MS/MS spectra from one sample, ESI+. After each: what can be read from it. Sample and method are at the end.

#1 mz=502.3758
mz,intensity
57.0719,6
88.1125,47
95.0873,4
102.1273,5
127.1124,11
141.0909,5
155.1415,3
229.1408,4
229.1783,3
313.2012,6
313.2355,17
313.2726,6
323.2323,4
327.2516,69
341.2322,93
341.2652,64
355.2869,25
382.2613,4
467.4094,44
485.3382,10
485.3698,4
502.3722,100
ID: By mass alone: 127.1124 C8H15O+, 102.1273 C6H16N+, 88.1125 C5H14N+. No formula scored well. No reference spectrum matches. RT 1020 s.

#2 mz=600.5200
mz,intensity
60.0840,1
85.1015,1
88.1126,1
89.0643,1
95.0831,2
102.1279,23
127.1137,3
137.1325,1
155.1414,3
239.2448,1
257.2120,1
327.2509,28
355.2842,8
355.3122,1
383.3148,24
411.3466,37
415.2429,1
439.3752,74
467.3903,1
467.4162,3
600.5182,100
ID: The ion is C35H70NO6+. Likely class: Glycerolipids. RT 647 s.
Annotated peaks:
- m/z 327.2509 C19H35O4+
- m/z 355.2842 C21H39O4+
- m/z 383.3148 C23H43O4+
- m/z 411.3466 C25H47O4+
- m/z 600.5182 C35H70NO6+ precursor

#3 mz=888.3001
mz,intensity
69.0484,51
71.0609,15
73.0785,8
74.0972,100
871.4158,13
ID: By mass alone: 74.0972 C4H12N+, 71.0609 C3H7N2+. No formula scored well. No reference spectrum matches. RT 546 s.

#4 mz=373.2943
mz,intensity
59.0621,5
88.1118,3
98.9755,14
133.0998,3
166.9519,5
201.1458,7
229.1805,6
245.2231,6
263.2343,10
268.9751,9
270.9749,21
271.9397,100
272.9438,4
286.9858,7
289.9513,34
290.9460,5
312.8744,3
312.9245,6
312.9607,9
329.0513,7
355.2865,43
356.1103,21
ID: Tentative composition C21H41O5+. Much of the strong signal is not assigned to this ion. RT 910 s.

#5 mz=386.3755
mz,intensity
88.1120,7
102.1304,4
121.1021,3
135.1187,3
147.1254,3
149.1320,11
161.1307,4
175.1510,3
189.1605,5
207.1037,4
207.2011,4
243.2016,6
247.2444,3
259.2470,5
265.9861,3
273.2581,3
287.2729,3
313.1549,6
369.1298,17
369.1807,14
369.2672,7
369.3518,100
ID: Tentative composition C27H48N+. RT 651 s.
Annotated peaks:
- m/z 88.1120 C5H14N+
- m/z 149.1320 C11H17+
- m/z 369.3518 C27H45+

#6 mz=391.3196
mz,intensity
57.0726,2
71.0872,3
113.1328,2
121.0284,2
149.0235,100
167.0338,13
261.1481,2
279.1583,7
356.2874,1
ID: Tentative composition C25H43O3+. The call may need more than this one scan. RT 815 s.

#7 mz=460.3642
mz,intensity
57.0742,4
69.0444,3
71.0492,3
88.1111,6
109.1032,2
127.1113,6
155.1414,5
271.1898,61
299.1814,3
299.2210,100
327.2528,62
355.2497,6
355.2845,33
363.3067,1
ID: Ranked ion formulas (unconfirmed): C25H50NO6+ 0.53. Assuming C25H50NO6+: fragments: 355.2845 C21H39O4+, 327.2528 C19H35O4+, 299.2210 C17H31O4+, 271.1898 C15H27O4+, 127.1113 C8H15O+. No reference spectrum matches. RT 673 s.

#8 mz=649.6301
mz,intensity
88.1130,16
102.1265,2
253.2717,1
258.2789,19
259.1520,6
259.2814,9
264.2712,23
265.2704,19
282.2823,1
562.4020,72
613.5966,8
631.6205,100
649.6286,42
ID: Losses from the precursor: H2O to 631.6205. By mass alone: 88.1130 C5H14N+. No formula scored well. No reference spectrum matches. RT 513 s.

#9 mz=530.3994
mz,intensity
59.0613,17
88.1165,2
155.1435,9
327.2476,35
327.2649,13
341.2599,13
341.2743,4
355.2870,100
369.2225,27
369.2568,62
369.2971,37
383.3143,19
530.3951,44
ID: By mass alone: 155.1435 C10H19O+, 59.0613 C2H7N2+. No formula scored well. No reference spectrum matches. RT 471 s.

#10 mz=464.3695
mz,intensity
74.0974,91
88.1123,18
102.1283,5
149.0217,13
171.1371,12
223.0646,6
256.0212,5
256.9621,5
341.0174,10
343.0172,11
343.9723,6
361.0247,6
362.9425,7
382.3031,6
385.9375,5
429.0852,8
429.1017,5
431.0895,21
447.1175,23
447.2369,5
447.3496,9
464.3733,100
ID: Tentative composition C28H50NO4+. A better scan would help confirm this. RT 592 s.
Annotated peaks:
- m/z 74.0974 C4H12N+
- m/z 88.1123 C5H14N+
- m/z 102.1283 C6H16N+
- m/z 171.1371 C10H19O2+
- m/z 447.3496 C28H47O4+
- m/z 464.3733 C28H50NO4+ precursor

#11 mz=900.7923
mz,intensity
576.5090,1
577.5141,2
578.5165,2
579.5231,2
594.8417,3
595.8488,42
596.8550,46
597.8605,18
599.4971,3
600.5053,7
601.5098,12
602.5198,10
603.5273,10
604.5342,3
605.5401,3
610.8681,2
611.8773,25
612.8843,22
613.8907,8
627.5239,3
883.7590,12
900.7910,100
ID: Tentative composition C57H104NO6+. The selected precursor is its M+2 isotope peak. RT 622 s.

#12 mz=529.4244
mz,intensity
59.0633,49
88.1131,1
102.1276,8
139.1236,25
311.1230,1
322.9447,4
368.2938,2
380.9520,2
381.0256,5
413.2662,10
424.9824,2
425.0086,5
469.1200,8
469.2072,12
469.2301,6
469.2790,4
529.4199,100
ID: By mass alone: 139.1236 C8H15N2+, 102.1276 C6H16N+. No formula scored well. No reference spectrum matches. RT 987 s.

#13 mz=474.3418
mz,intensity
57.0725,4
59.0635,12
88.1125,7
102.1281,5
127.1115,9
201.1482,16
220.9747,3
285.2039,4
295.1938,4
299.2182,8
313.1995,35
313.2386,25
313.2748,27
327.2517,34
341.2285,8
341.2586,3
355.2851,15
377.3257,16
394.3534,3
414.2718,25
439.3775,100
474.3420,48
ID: By mass alone: 102.1281 C6H16N+, 88.1125 C5H14N+. No formula scored well. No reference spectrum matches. RT 881 s.

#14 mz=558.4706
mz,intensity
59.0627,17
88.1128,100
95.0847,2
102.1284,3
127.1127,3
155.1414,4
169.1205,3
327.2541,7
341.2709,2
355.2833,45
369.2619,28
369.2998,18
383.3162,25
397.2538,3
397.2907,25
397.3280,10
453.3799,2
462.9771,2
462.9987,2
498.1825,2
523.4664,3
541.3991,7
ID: Ranked ion formulas (unconfirmed): C32H64NO6+ 0.61. Assuming C32H64NO6+: main product ions: 383.3162 C23H43O4+, 369.2998 C22H41O4+, 355.2833 C21H39O4+, 327.2541 C19H35O4+. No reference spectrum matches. RT 978 s.

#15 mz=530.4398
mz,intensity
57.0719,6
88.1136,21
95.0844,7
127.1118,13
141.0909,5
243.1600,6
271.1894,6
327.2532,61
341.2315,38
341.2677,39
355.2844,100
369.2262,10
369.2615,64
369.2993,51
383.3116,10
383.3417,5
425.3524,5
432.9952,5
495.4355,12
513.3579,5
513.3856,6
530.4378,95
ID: Tentative composition C30H60NO6+. RT 666 s.
Annotated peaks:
- m/z 95.0844 C7H11+
- m/z 127.1118 C8H15O+
- m/z 141.0909 C8H13O2+
- m/z 243.1600 C13H23O4+
- m/z 271.1894 C15H27O4+
- m/z 327.2532 C19H35O4+
- m/z 341.2677 C20H37O4+
- m/z 355.2844 C21H39O4+
- m/z 369.2993 C22H41O4+
- m/z 530.4378 C30H60NO6+ precursor

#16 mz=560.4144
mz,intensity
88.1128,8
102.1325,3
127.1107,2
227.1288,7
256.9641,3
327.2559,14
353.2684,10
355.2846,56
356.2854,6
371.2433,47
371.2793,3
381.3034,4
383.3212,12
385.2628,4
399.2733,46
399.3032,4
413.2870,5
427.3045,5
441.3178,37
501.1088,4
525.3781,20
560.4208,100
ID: Losses from the precursor: H2O + NH3 to 525.3781. By mass alone: 88.1128 C5H14N+. No formula scored well. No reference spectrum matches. RT 753 s.

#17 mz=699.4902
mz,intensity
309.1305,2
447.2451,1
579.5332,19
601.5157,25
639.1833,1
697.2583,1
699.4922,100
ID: Tentative composition C37H73NaO8P+. A better scan would help confirm this. RT 742 s.
Annotated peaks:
- m/z 579.5332 C35H72NaO4+
- m/z 601.5157 C37H70NaO4+
- m/z 699.4922 C37H73NaO8P+ precursor

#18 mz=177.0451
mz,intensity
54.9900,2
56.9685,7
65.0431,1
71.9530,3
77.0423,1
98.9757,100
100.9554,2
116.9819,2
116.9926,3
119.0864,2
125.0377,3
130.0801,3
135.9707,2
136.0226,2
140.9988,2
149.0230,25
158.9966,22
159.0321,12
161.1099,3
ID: Reads as metal adduct ion. RT 579 s.

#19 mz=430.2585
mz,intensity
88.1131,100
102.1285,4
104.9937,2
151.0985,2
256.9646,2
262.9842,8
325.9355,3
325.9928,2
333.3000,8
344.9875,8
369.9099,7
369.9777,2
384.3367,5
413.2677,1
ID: By mass alone: 88.1131 C5H14N+. Ranked ion formulas (unconfirmed): C25H36NO5+ 0.14. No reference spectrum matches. RT 747 s.

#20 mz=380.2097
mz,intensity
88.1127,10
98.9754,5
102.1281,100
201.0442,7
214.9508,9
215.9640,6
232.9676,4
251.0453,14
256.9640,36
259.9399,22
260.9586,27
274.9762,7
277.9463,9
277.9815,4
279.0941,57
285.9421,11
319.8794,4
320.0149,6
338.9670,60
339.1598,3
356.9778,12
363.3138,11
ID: By mass alone: 102.1281 C6H16N+, 88.1127 C5H14N+. No formula scored well. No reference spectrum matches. RT 920 s.

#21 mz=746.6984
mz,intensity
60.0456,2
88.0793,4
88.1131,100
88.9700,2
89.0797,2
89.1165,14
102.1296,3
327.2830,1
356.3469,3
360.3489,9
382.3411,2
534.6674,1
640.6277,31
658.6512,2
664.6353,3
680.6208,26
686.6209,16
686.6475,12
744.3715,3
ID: By mass alone: 88.1131 C5H14N+. Ranked ion formulas (unconfirmed): C48H92NO4+ 0.20. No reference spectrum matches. RT 558 s.

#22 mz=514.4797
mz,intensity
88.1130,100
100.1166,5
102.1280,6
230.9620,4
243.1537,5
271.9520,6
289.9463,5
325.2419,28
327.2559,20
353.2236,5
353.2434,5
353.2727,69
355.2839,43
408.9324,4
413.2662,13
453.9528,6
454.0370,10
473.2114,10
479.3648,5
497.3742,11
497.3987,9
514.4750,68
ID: By mass alone: 102.1280 C6H16N+, 88.1130 C5H14N+. No formula scored well. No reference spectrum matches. RT 689 s.

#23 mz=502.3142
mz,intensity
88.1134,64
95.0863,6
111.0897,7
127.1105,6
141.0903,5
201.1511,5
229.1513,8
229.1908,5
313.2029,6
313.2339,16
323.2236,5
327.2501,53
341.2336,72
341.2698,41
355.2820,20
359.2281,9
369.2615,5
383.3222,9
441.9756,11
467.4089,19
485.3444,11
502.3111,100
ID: By mass alone: 95.0863 C7H11+. No formula scored well. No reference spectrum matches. RT 571 s.

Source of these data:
Method: positive mode
Run type: pooled QC
Dataset: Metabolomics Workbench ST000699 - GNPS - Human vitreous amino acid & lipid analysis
